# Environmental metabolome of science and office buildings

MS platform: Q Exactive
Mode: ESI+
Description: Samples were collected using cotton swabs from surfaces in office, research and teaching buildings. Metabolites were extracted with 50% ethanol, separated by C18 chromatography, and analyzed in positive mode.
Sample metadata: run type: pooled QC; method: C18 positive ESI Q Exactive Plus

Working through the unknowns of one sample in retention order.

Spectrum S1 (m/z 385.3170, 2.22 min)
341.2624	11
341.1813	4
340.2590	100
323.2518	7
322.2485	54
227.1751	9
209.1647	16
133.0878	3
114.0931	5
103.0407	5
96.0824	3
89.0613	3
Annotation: Neutral losses: C2H7N to 340.2590. Candidate ion formulas, none certain: C20H41N4O3+ (score 0.43, explains 55%).

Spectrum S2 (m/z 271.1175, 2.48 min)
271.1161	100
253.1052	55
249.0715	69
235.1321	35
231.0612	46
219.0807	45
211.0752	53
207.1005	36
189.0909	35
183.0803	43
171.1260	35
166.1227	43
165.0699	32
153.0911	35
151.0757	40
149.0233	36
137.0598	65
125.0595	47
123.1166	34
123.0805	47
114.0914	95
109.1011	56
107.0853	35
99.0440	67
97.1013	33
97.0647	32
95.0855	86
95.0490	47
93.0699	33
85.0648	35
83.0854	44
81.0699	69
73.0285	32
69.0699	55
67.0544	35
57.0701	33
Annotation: Best ion formula, uncertain: C13H19O6+.
Fragment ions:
- 57.0701: C4H9+
- 67.0544: C5H7+
- 69.0699: C5H9+
- 73.0285: C3H5O2+
- 81.0699: C6H9+
- 83.0854: C6H11+
- 85.0648: C5H9O+
- 93.0699: C7H9+
- 95.0490: C6H7O+
- 95.0855: C7H11+
- 97.0647: C6H9O+
- 97.1013: C7H13+
- 99.0440: C5H7O2+
- 107.0853: C8H11+
- 109.1011: C8H13+
- 123.0805: C8H11O+
- 123.1166: C9H15+
- 125.0595: C7H9O2+
- 137.0598: C8H9O2+
- 149.0233: C8H5O3+
- 151.0757: C9H11O2+
- 153.0911: C9H13O2+
- 189.0909: C12H13O2+ (loss of CH6O4)
- 207.1005: C12H15O3+ (loss of CH2O2 + H2O)
- 271.1161: C13H19O6+ (precursor)
Ranked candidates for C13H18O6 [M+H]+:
- CC(=O)OC1C=CC(OC(C)=O)C2OC(C)(C)OC12 0.16
- something else 0.84

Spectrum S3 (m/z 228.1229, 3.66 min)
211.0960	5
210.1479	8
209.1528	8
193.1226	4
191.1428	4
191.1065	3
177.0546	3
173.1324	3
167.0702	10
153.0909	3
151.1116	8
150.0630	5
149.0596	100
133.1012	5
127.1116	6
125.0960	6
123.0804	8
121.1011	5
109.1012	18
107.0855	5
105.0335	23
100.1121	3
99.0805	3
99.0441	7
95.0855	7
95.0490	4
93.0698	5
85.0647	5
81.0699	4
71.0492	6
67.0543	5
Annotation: Tentatively 2-(2-Hydroxyethoxy)ethyl benzoate, O=C(OCCOCCO)c1ccccc1 or a related isomer (C11H14O4, [M+NH4]+). Class: Benzene and substituted derivatives.
Fragment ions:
- 67.0543: C5H7+
- 71.0492: C4H7O+
- 81.0699: C6H9+
- 85.0647: C5H9O+
- 93.0698: C7H9+
- 95.0855: C7H11+
- 99.0441: C5H7O2+
- 105.0335: C7H5O+
- 107.0855: C8H11+
- 109.1012: C8H13+
- 121.1011: C9H13+
- 123.0804: C8H11O+
- 125.0960: C8H13O+
- 127.1116: C8H15O+
- 133.1012: C10H13+ (loss of CH5NO4)
- 149.0596: C9H9O2+ (loss of C2H9NO2)
- 151.1116: C10H15O+ (loss of CH3NO3)
- 167.0702: C9H11O3+ (loss of C2H7NO)
- 211.0960: C11H15O4+ (loss of NH3)
Ranked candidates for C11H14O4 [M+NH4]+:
- 2-(2-Hydroxyethoxy)ethyl benzoate, O=C(OCCOCCO)c1ccccc1 0.32
- something else 0.68

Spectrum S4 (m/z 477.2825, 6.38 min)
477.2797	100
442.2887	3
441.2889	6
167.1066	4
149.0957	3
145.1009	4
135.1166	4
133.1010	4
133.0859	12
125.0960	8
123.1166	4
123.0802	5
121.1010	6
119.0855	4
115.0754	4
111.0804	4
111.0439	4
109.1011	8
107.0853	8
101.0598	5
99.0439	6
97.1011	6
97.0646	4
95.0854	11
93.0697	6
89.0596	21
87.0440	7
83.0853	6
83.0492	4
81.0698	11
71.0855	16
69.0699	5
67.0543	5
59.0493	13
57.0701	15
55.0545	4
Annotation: Fragments with one fitting formula: 167.1066 C10H15O2+, 149.0957 C10H13O+, 145.1009 C11H13+, 135.1166 C10H15+, 133.1010 C10H13+, 133.0859 C6H13O3+, 125.0960 C8H13O+, 123.1166 C9H15+, 123.0802 C8H11O+, 121.1010 C9H13+, 119.0855 C9H11+, 115.0754 C6H11O2+, 111.0804 C7H11O+, 111.0439 C6H7O2+, 109.1011 C8H13+, 107.0853 C8H11+, 101.0598 C5H9O2+, 99.0439 C5H7O2+, 97.1011 C7H13+, 97.0646 C6H9O+, 95.0854 C7H11+, 93.0697 C7H9+, 89.0596 C4H9O2+, 87.0440 C4H7O2+, 83.0853 C6H11+, 83.0492 C5H7O+, 81.0698 C6H9+, 71.0855 C5H11+, 69.0699 C5H9+, 67.0543 C5H7+, 59.0493 C3H7O+, 57.0701 C4H9+, 55.0545 C4H7+. Candidate ion formulas, none certain: C25H42NaO7+ (score 0.15, explains 96%).

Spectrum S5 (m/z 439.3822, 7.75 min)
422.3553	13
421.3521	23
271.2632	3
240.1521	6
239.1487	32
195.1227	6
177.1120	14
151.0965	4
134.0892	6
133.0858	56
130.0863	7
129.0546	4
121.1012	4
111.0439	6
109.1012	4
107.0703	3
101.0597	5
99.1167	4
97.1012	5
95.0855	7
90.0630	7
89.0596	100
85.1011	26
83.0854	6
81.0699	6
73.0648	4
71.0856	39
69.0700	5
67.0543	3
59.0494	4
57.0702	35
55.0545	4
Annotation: Likely formula C23H48O6 ([M+NH4]+, ion C23H52NO6+). Class: Organooxygen compounds. What was isolated is the M+1 isotope of that ion.

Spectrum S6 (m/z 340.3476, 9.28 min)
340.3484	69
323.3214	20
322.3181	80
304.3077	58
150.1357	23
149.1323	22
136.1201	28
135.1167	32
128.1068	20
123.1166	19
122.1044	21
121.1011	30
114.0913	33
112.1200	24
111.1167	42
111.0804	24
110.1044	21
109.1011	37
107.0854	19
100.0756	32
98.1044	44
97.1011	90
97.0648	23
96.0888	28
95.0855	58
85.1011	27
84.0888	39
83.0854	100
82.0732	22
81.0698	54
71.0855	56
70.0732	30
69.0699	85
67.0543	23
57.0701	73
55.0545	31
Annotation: Fragments with one fitting formula: 135.1167 C10H15+, 128.1068 C7H14NO+, 123.1166 C9H15+, 121.1011 C9H13+, 114.0913 C6H12NO+, 111.1167 C8H15+, 111.0804 C7H11O+, 109.1011 C8H13+, 107.0854 C8H11+, 100.0756 C5H10NO+, 97.1011 C7H13+, 97.0648 C6H9O+, 95.0855 C7H11+, 85.1011 C6H13+, 83.0854 C6H11+, 81.0698 C6H9+, 71.0855 C5H11+, 69.0699 C5H9+, 67.0543 C5H7+, 57.0701 C4H9+, 55.0545 C4H7+.

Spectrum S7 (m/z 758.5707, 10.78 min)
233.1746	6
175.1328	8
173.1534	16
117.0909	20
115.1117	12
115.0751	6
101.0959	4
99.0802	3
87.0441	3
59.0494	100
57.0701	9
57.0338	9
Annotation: Fragments with one fitting formula: 173.1534 C10H21O2+, 117.0909 C6H13O2+, 115.1117 C7H15O+, 115.0751 C6H11O2+, 59.0494 C3H7O+, 57.0701 C4H9+, 57.0338 C3H5O+. Candidate ion formulas, none certain: C49H76NO5+ (score 0.28, explains 94%); C42H81NO8P+ (score 0.20, explains 94%).

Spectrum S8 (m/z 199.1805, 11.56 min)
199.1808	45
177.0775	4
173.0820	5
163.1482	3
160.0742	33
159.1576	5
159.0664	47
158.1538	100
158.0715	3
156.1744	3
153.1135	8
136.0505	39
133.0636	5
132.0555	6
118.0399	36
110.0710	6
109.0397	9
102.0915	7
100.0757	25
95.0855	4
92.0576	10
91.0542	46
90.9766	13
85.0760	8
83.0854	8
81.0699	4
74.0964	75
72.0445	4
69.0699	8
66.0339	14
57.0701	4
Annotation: Best ion formula, uncertain: C11H23N2O+. This ion alone may not settle the call.
Fragment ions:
- 66.0339: C4H4N+
- 69.0699: C5H9+
- 74.0964: C4H12N+
- 81.0699: C6H9+
- 83.0854: C6H11+
- 85.0760: C4H9N2+
- 91.0542: C7H7+
- 100.0757: C5H10NO+ (loss of C6H13N)
- 102.0915: C5H12NO+ (loss of C6H11N)
- 158.1538: C9H20NO+ (loss of C2H3N)
- 199.1808: C11H23N2O+ (precursor)

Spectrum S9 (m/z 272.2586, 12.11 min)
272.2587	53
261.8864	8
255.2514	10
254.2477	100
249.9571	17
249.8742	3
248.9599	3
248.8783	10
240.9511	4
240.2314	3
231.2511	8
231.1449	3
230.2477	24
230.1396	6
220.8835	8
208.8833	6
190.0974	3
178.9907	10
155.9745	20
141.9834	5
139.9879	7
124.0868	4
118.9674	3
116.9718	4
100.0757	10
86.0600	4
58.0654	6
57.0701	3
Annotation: Likely formula C16H33NO2 ([M+H]+, ion C16H34NO2+).
Fragment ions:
- 58.0654: C3H8N+
- 100.0757: C5H10NO+
- 230.2477: C14H32NO+ (loss of C2H2O)
- 254.2477: C16H32NO+ (loss of H2O)
- 272.2587: C16H34NO2+ (precursor)
Ranked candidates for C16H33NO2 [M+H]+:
- 3-dehydrohexadecasphinganine, CCCCCCCCCCCCCC(=O)C(N)CO 0.14
- something else 0.86
